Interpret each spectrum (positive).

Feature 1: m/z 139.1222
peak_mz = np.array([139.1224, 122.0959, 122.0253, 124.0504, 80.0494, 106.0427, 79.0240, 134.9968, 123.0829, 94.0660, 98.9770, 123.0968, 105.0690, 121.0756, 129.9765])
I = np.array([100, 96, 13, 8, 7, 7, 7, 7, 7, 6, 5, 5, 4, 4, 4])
ann = ["precursor", "C8H12N+ (loss of NH3)", "", "", "C5H6N+ (loss of C3H9N)", "", "", "", "", "C6H8N+ (loss of C2H7N)", "", "", "", "", ""]
Likely formula C8H14N2 ([M+H]+, ion C8H15N2+). A better scan would help confirm this. Estimated probability 0.83. tR 1.9 min.

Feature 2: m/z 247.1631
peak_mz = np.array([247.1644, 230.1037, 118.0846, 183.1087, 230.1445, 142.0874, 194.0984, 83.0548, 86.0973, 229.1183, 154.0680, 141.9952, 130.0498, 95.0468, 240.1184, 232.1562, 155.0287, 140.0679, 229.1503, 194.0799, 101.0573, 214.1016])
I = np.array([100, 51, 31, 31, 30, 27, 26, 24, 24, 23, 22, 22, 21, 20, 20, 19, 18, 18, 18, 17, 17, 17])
Fragments with one fitting formula: 118.0846 C5H12NO2+. No formula scored well. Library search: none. tR 0.7 min.

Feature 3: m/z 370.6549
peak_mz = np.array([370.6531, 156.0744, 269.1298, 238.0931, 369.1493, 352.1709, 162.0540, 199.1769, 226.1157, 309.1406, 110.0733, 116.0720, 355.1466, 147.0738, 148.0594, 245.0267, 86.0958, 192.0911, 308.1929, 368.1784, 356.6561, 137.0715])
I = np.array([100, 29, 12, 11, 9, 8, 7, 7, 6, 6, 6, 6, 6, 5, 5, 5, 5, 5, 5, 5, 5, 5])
Fragments with one fitting formula: 86.0958 C5H12N+. Possible markers: 86.0958 (leucine or isoleucine immonium). No formula scored well. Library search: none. tR 2.1 min.

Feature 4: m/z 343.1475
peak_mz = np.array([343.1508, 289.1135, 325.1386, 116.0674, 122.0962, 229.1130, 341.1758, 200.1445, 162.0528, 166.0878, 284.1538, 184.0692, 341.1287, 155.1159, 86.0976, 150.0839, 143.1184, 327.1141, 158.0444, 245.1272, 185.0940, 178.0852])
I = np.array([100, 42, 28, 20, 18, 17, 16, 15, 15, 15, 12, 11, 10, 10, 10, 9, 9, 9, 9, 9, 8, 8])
Mass differences fit H2O to 325.1386, 3 H2O to 289.1135. Fragments with one fitting formula: 143.1184 C7H15N2O+, 122.0962 C8H12N+. No formula scored well. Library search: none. tR 2.1 min.

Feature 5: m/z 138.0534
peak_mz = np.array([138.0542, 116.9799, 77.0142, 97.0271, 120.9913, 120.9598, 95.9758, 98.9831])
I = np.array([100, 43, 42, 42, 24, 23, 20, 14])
Tentative composition C7H8NO2+. A better scan would help confirm this. tR 1.5 min.

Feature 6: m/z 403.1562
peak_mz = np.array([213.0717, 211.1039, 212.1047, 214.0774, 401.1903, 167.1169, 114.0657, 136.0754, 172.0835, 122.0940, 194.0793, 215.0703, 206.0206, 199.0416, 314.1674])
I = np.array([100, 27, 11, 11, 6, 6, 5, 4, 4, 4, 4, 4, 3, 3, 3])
No formula scored well. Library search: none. tR 2.0 min.

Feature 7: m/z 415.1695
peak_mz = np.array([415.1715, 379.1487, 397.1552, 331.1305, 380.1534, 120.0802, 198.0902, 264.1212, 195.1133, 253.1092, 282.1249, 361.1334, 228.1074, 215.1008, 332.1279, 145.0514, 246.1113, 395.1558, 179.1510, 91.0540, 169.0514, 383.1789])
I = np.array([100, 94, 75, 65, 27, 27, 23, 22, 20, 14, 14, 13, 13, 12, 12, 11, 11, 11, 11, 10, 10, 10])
ann = ["precursor", "C18H23N2O7+ (loss of 2 H2O)", "C18H25N2O8+ (loss of H2O)", "", "", "C8H10N+", "C13H12NO+", "C14H18NO4+", "C10H15N2O2+", "", "", "", "C7H18NO7+", "C9H15N2O4+", "", "", "C14H16NO3+", "", "", "C7H7+", "", ""]
Likely formula C18H26N2O9 ([M+H]+, ion C18H27N2O9+). A better scan would help confirm this. Estimated probability 0.74. tR 1.6 min.

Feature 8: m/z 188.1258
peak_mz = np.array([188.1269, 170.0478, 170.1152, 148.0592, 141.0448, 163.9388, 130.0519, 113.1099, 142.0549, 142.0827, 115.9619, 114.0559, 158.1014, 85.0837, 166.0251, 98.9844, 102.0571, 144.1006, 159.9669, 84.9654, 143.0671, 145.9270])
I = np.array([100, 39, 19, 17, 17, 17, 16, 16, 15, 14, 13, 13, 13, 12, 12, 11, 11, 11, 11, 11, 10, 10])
Composition C9H18NO3+; not identified further. A better scan would help confirm this. Some main peaks are unassigned, so the spectrum may be mixed. tR 0.6 min.

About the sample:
Species: Mus musculus
Acquired on: maXis
Preparation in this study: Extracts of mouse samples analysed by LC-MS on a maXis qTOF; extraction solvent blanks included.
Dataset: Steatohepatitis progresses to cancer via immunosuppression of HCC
